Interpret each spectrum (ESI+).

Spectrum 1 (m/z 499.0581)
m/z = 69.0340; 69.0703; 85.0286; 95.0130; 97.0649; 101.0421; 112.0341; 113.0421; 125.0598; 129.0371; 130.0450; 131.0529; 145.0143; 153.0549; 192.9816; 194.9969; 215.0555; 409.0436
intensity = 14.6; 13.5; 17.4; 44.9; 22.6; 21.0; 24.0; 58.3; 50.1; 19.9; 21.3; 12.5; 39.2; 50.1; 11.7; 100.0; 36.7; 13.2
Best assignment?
Fragments with one fitting formula: 153.0549 C8H9O3+, 125.0598 C7H9O2+, 97.0649 C6H9O+, 95.0130 C5H3O2+, 85.0286 C4H5O2+, 69.0703 C5H9+, 69.0340 C4H5O+. RT = 406 s

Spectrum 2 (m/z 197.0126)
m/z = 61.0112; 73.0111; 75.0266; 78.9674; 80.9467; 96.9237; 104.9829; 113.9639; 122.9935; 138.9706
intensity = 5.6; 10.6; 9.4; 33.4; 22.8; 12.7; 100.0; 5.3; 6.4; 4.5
assignment = C2H5S+; C3H5S+; C3H7S+; CH3S2+; HOS2+; -; C3H5S2+; -; C3H7OS2+; C3H7S3+
Best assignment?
Best ion formula, uncertain: C6H13OS3+. RT = 409 s.
Candidates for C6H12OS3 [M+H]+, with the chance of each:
C=CC[S+]([O-])C(CS)CS (in silico): 0.09
CC=CSSSCC(C)O (in silico): 0.03
not listed: 0.88

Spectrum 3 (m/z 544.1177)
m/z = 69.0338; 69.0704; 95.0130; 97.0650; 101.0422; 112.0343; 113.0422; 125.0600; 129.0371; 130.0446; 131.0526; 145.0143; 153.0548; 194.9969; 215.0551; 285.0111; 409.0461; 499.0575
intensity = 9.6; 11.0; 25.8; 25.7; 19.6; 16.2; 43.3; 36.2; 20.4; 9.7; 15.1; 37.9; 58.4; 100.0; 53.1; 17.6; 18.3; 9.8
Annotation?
Fragments with one fitting formula: 153.0548 C8H9O3+, 125.0600 C7H9O2+, 97.0650 C6H9O+, 95.0130 C5H3O2+, 69.0704 C5H9+, 69.0338 C4H5O+. RT = 404 s

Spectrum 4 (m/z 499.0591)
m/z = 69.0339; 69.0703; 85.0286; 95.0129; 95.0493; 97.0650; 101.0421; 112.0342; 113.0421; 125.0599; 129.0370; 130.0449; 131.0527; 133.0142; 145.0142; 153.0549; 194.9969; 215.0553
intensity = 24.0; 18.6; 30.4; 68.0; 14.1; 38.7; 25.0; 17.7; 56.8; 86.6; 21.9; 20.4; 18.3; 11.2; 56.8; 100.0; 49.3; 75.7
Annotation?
Fragments with one fitting formula: 153.0549 C8H9O3+, 125.0599 C7H9O2+, 97.0650 C6H9O+, 95.0493 C6H7O+, 95.0129 C5H3O2+, 85.0286 C4H5O2+, 69.0703 C5H9+, 69.0339 C4H5O+. RT = 401 s

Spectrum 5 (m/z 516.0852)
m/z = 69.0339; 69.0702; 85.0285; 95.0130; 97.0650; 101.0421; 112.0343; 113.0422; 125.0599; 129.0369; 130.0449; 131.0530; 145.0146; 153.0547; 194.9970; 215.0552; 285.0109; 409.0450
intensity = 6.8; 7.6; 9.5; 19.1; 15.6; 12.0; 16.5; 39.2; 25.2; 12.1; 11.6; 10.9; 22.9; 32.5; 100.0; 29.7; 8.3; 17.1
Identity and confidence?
Fragments with one fitting formula: 153.0547 C8H9O3+, 125.0599 C7H9O2+, 97.0650 C6H9O+, 95.0130 C5H3O2+, 85.0285 C4H5O2+, 69.0702 C5H9+, 69.0339 C4H5O+. RT = 403 s

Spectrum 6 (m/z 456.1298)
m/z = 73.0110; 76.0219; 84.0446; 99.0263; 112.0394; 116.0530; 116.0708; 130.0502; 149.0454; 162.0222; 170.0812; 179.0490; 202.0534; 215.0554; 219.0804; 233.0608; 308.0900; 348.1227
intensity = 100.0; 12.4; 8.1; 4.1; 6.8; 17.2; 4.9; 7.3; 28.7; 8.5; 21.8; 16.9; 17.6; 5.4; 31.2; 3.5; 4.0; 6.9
assignment = C3H5S+; C2H6NS+; C4H6NO+; C5H7S+; C5H6NO2+; C5H10NS+; C5H10NO2+; C5H8NO3+; -; C5H8NO3S+; C8H12NO3+; -; C8H12NO3S+; -; -; -; -; -
Best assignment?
Ion C16H30N3O6S3+, likely [M+H]+ of C16H29N3O6S3; structure open. Likely class: Carboxylic acids and derivatives. RT = 410 s.
Candidates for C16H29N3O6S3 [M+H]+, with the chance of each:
CCCSSC(CC)SCC(NC(=O)CCC(N)C(=O)O)C(=O)NCC(=O)O (in silico): 0.11
not listed: 0.89

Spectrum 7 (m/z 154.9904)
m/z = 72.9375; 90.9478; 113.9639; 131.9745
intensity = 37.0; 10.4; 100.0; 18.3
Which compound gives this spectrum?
Reads as inorganic or metal-containing ion. RT = 403 s

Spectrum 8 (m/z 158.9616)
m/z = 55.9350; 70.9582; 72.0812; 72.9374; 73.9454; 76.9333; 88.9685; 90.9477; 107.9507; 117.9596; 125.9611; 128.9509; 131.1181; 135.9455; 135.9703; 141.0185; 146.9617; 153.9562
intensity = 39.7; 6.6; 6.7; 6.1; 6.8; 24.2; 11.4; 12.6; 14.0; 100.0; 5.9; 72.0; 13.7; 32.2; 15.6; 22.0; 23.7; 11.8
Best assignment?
Reads as inorganic or metal-containing ion. RT = 415 s

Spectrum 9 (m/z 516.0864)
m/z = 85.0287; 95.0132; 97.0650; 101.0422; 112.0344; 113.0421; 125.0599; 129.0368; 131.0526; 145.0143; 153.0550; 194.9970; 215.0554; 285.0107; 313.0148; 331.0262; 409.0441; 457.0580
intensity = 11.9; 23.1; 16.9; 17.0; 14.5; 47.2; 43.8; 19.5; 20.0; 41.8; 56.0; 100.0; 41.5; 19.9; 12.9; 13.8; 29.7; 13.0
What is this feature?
Fragments with one fitting formula: 153.0550 C8H9O3+, 125.0599 C7H9O2+, 97.0650 C6H9O+, 95.0132 C5H3O2+, 85.0287 C4H5O2+. RT = 398 s

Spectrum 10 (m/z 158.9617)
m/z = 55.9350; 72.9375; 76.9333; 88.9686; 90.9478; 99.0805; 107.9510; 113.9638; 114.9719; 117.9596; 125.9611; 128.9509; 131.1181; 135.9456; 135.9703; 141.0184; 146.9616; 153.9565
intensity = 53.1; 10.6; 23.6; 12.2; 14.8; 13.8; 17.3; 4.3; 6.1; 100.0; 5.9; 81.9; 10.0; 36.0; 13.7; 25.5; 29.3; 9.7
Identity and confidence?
Reads as inorganic or metal-containing ion. RT = 396 s

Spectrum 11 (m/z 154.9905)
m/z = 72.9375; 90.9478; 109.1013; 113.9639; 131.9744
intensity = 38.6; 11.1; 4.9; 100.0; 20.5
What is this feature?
Reads as inorganic or metal-containing ion. RT = 397 s

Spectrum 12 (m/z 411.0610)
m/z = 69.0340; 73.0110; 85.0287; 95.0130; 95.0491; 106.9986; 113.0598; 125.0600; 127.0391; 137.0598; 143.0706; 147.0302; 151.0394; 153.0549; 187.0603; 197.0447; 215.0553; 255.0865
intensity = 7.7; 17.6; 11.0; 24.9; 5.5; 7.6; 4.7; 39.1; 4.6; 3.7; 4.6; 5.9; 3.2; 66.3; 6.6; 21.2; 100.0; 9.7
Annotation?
Formula candidates: C15H15N4O8S+ (96% of fragment height). If right, neutral C15H14N4O8S, [M+H]+. Assuming C15H15N4O8S+: assigned ions: 255.0865 C12H15O6+, 215.0553 C9H11O6+, 197.0447 C9H9O5+, 187.0603 C8H11O5+, 153.0549 C8H9O3+, 143.0706 C7H11O3+, 127.0391 C6H7O3+, 125.0600 C7H9O2+, 113.0598 C6H9O2+, 106.9986 C2H3O5+, 95.0491 C6H7O+, 95.0130 C5H3O2+, 85.0287 C4H5O2+, 73.0110 C3H5S+, 69.0340 C4H5O+. RT = 404 s

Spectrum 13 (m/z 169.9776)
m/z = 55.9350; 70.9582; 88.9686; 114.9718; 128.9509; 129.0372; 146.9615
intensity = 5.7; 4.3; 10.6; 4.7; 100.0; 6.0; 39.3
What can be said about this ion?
Reads as inorganic or metal-containing ion. RT = 404 s

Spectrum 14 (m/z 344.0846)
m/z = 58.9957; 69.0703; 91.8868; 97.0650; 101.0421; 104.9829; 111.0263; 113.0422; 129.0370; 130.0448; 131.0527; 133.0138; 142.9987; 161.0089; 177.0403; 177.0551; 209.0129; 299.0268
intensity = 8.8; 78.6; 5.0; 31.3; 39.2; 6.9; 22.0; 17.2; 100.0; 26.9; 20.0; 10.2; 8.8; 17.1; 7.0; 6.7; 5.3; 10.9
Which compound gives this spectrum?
Mass differences fit C2H7N to 299.0268. Fragments with one fitting formula: 97.0650 C6H9O+, 69.0703 C5H9+. RT = 400 s

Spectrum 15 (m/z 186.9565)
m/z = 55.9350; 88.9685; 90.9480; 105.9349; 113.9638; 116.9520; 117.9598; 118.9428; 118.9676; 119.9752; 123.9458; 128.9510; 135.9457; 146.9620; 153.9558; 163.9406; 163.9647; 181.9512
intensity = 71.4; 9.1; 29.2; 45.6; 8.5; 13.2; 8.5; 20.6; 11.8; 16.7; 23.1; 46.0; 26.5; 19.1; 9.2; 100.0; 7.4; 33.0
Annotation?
Reads as inorganic or metal-containing ion. RT = 395 s

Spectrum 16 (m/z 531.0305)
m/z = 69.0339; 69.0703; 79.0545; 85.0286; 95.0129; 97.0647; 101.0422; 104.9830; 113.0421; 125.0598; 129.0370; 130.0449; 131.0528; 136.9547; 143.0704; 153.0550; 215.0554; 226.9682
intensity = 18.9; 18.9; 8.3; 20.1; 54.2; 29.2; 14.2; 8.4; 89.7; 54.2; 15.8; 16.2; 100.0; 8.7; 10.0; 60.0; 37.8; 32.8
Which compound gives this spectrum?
Fragments with one fitting formula: 153.0550 C8H9O3+, 143.0704 C7H11O3+, 125.0598 C7H9O2+, 97.0647 C6H9O+, 95.0129 C5H3O2+, 85.0286 C4H5O2+, 79.0545 C6H7+, 69.0703 C5H9+, 69.0339 C4H5O+. RT = 409 s

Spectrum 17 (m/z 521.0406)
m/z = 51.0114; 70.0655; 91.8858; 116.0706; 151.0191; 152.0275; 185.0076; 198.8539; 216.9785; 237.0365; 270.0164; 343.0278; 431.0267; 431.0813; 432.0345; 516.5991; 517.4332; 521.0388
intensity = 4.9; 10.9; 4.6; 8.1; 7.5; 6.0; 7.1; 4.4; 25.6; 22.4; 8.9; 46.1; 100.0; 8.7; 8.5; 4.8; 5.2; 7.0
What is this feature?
Fragments with one fitting formula: 116.0706 C5H10NO2+, 70.0655 C4H8N+. RT = 398 s

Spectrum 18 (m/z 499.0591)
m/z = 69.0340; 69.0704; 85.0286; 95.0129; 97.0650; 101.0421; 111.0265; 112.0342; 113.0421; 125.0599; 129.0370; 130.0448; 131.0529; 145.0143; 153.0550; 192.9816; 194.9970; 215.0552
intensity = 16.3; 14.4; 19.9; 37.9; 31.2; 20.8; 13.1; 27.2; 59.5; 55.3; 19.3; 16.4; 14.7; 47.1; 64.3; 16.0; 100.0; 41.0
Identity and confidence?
Fragments with one fitting formula: 153.0550 C8H9O3+, 125.0599 C7H9O2+, 97.0650 C6H9O+, 95.0129 C5H3O2+, 85.0286 C4H5O2+, 69.0704 C5H9+, 69.0340 C4H5O+. RT = 395 s

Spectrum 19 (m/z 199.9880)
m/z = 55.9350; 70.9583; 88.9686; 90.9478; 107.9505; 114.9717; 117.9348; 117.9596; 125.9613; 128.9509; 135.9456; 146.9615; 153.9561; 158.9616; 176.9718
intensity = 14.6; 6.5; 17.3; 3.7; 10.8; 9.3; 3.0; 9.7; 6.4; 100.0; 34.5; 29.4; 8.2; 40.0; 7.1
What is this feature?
Reads as inorganic or metal-containing ion. RT = 400 s

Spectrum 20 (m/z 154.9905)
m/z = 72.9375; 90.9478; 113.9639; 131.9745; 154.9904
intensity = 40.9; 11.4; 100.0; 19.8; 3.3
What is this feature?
Reads as inorganic or metal-containing ion. RT = 414 s

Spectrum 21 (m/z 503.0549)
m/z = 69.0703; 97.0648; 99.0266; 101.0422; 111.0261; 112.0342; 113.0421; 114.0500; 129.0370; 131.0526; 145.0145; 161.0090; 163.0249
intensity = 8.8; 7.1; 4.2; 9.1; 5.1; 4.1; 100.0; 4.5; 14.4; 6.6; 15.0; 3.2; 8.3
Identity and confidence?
Fragments with one fitting formula: 97.0648 C6H9O+, 69.0703 C5H9+. RT = 408 s

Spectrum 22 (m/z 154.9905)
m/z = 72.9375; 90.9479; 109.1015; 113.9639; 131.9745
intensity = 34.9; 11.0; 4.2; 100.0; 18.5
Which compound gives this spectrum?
Reads as inorganic or metal-containing ion. RT = 408 s

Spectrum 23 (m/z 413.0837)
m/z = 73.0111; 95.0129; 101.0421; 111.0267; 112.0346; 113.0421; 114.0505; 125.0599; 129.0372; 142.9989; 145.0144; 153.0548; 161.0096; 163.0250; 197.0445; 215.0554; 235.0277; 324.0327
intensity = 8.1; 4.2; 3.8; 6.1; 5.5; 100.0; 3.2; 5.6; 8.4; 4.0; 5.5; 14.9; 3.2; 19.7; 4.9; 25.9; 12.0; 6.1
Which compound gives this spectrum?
Best ion formula, uncertain: C19H18NaO9+. Another ion of the same compound would help confirm this. Some main peaks are unassigned, so the spectrum may be mixed. RT = 411 s

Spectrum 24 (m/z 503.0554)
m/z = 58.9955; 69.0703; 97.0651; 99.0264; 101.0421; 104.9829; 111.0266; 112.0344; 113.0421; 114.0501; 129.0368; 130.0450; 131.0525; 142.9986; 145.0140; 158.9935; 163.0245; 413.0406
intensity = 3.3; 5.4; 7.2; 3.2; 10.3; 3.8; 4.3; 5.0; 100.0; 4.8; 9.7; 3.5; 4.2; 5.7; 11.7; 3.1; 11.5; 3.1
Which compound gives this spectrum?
Fragments with one fitting formula: 97.0651 C6H9O+, 69.0703 C5H9+. RT = 414 s

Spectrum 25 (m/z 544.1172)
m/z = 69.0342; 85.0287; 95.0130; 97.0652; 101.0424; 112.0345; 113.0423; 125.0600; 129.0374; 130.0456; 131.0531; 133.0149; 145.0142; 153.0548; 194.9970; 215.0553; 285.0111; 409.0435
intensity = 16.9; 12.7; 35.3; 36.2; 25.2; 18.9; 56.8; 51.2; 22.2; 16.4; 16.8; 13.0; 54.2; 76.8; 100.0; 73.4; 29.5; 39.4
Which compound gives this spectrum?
Fragments with one fitting formula: 153.0548 C8H9O3+, 125.0600 C7H9O2+, 97.0652 C6H9O+, 95.0130 C5H3O2+, 85.0287 C4H5O2+. RT = 399 s

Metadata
Mass spectrometer: Q Exactive
Method: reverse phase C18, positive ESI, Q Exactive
Extract: methanol-water 1:1
Material: Onions
Study: Burger ingredients common human diet
